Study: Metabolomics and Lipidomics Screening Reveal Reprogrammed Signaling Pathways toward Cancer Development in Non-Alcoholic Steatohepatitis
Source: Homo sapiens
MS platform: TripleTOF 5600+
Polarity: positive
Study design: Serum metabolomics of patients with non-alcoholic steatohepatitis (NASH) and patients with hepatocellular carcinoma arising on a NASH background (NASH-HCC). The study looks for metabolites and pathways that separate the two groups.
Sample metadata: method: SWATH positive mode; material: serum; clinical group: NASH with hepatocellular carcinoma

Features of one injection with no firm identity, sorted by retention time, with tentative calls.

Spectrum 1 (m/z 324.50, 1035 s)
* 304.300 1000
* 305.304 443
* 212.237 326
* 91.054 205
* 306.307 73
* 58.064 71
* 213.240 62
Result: Likely siloxane background ion. A better scan would help confirm this. (p = 0.93)

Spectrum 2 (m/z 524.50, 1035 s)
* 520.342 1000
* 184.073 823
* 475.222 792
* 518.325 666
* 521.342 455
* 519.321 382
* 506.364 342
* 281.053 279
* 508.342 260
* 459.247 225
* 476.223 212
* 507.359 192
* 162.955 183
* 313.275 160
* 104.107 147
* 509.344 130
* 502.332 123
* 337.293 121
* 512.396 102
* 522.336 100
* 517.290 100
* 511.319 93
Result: Likely siloxane background ion. A better scan would help confirm this. (p = 0.93)

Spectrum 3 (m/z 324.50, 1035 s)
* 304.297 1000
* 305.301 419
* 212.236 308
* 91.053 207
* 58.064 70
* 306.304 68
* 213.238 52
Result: Likely siloxane background ion. A better scan would help confirm this. (p = 0.93)

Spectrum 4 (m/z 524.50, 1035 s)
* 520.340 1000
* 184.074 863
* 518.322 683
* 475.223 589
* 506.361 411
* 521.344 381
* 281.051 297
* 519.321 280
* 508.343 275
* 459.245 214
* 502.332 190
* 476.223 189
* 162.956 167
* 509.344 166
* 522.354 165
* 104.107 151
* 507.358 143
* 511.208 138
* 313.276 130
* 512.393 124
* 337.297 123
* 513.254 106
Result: Likely siloxane background ion. A better scan would help confirm this. (p = 0.93)

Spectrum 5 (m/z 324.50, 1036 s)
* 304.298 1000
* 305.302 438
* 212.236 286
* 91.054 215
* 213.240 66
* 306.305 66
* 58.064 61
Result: Likely siloxane background ion. A better scan would help confirm this. (p = 0.93)

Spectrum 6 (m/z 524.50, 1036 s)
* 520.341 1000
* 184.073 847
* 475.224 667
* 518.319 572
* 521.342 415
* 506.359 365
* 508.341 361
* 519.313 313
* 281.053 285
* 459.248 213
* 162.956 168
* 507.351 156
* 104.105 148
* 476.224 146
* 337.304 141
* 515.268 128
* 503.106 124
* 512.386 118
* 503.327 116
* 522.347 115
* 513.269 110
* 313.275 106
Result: Likely siloxane background ion. A better scan would help confirm this. (p = 0.93)

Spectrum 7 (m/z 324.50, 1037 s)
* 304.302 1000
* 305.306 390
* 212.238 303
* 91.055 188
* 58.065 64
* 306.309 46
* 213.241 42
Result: Likely siloxane background ion. A better scan would help confirm this. (p = 0.93)

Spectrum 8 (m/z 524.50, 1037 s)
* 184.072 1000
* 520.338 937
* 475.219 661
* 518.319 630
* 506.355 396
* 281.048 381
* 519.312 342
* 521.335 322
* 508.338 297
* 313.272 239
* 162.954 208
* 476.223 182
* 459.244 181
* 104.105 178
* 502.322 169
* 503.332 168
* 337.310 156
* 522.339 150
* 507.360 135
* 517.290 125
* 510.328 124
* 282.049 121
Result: Likely siloxane background ion. A better scan would help confirm this. (p = 0.93)

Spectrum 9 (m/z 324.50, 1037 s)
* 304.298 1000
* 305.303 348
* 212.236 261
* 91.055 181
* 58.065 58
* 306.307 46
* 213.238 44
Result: Likely siloxane background ion. A better scan would help confirm this. (p = 0.93)

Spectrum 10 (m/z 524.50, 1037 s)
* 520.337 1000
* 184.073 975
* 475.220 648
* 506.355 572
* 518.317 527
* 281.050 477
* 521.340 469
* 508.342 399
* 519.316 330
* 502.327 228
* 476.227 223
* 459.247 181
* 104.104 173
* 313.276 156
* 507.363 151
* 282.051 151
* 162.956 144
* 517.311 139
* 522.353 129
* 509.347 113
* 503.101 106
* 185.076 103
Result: Likely siloxane background ion. A better scan would help confirm this. (p = 0.93)

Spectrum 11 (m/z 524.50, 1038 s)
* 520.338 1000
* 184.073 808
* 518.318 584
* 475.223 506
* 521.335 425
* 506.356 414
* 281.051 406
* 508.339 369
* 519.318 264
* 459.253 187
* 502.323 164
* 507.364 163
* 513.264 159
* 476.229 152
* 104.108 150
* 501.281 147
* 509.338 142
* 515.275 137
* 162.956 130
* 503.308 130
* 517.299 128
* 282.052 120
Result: Likely siloxane background ion. A better scan would help confirm this. (p = 0.93)

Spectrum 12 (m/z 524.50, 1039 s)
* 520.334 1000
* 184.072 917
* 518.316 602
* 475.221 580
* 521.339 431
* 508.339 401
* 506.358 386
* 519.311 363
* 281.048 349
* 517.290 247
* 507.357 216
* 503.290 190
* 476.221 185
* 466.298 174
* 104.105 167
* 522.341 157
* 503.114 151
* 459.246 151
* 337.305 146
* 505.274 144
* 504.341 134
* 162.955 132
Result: Likely siloxane background ion. A better scan would help confirm this. (p = 0.93)

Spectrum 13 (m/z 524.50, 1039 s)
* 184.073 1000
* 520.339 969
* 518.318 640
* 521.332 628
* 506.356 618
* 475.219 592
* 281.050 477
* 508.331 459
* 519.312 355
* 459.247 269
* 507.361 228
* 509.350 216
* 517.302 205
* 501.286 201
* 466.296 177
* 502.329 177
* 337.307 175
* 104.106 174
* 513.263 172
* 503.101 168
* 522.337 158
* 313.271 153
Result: Likely siloxane background ion. A better scan would help confirm this. (p = 0.93)

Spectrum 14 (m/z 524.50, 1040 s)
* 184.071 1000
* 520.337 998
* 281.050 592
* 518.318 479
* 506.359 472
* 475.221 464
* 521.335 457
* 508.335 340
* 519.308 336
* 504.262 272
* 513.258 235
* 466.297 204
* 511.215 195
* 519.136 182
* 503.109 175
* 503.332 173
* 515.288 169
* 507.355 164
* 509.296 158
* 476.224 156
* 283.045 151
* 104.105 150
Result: Likely siloxane background ion. A better scan would help confirm this. (p = 0.93)

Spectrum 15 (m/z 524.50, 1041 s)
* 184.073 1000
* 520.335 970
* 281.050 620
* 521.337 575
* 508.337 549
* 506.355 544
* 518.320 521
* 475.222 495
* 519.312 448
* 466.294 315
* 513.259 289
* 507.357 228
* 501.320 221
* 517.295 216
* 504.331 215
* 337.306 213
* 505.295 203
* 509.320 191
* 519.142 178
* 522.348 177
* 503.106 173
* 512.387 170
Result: Likely siloxane background ion. A better scan would help confirm this. (p = 0.93)

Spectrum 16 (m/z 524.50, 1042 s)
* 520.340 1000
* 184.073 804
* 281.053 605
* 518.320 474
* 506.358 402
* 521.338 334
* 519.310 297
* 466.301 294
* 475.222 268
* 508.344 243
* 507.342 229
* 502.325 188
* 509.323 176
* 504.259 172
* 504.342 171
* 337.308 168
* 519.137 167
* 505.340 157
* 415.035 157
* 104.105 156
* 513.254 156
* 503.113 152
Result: Likely siloxane background ion. A better scan would help confirm this. (p = 0.93)

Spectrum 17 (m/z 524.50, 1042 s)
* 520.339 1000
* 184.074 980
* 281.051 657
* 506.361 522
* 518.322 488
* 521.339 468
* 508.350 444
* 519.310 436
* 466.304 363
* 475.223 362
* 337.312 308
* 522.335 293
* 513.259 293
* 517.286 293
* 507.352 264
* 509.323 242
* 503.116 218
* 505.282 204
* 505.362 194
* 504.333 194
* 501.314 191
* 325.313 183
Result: Likely siloxane background ion. A better scan would help confirm this. (p = 0.93)

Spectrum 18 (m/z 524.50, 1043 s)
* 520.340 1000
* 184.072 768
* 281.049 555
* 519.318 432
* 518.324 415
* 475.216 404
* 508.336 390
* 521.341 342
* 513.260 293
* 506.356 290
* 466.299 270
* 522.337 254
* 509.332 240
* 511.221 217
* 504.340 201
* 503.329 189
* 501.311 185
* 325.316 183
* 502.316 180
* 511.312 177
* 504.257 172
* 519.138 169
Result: Likely siloxane background ion. A better scan would help confirm this. (p = 0.93)

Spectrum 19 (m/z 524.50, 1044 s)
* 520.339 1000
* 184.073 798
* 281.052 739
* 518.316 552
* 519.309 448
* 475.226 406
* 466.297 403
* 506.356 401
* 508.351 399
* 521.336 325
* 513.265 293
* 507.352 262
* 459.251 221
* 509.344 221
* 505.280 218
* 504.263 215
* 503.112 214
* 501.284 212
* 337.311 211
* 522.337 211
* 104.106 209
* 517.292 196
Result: Likely siloxane background ion. A better scan would help confirm this. (p = 0.93)

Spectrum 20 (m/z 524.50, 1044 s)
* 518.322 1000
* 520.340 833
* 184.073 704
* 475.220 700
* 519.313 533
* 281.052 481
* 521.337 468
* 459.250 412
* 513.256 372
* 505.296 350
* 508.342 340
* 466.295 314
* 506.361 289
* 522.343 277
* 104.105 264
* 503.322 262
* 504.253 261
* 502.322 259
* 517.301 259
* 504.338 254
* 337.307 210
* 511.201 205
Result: Likely siloxane background ion. A better scan would help confirm this. (p = 0.93)

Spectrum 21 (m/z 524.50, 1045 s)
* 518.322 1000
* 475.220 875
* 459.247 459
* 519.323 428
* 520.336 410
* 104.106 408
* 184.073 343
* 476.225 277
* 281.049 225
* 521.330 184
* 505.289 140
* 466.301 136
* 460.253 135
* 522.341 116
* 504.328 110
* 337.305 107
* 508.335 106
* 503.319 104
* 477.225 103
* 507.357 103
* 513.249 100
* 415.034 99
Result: Likely siloxane background ion. A better scan would help confirm this. (p = 0.93)

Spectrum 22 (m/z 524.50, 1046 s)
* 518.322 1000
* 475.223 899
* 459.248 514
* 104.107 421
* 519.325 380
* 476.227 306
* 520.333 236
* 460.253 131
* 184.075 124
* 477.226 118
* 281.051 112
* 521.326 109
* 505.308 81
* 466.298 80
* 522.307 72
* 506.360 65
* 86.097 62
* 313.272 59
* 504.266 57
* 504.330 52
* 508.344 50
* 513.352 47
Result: Likely siloxane background ion. A better scan would help confirm this. (p = 0.93)
